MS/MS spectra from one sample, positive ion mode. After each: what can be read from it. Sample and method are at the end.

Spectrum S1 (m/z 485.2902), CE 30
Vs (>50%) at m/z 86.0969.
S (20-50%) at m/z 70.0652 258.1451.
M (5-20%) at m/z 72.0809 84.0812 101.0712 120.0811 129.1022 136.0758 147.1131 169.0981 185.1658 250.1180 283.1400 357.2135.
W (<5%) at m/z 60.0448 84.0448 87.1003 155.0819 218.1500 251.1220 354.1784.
Low-mass fragments fit 147.1131 C6H15N2O2+, 136.0758 C8H10NO+, 129.1022 C6H13N2O+, 120.0811 C8H10N+, 101.0712 C4H9N2O+, 86.0969 C5H12N+, 84.0812 C5H10N+, 72.0809 C4H10N+, 70.0652 C4H8N+. Commonly read as 86.0969 (leucine or isoleucine immonium), 70.0652 (proline immonium), though other structures fit. The spectrum may be mixed. Observed at 7.9 min.

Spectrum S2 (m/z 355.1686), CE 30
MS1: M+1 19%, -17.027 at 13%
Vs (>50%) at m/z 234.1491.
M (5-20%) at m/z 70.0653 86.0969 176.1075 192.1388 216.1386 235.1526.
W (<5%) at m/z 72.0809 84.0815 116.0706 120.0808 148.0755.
Candidate ion formulas, none certain: C17H27N2O4S+, score 0.81. Under C17H27N2O4S+: peaks explained: 234.1491 C14H20NO2+, 216.1386 C14H18NO+, 192.1388 C12H18NO+, 176.1075 C11H14NO+, 86.0969 C5H12N+, 70.0653 C4H8N+. Observed at 7.9 min.

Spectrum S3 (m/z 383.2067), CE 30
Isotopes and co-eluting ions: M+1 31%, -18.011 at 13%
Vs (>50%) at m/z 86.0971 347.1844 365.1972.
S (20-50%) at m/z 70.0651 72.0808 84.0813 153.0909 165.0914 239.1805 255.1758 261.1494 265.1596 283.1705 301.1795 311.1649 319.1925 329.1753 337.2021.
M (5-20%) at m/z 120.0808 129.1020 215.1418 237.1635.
Losses from the precursor: H2O to 365.1972, CH2O2 to 337.2021, 3 H2O to 329.1753. Low-mass fragments fit 165.0914 C10H13O2+, 129.1020 C6H13N2O+, 120.0808 C8H10N+, 84.0813 C5H10N+, 72.0808 C4H10N+, 70.0651 C4H8N+. Commonly read as 120.0808 (phenylalanine immonium), 84.0813 (lysine or pipecolate immonium), 70.0651 (proline immonium), though other structures fit. Observed at 7.9 min.

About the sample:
Mass spectrometer: Thermo Q Exactive Orbitrap
Study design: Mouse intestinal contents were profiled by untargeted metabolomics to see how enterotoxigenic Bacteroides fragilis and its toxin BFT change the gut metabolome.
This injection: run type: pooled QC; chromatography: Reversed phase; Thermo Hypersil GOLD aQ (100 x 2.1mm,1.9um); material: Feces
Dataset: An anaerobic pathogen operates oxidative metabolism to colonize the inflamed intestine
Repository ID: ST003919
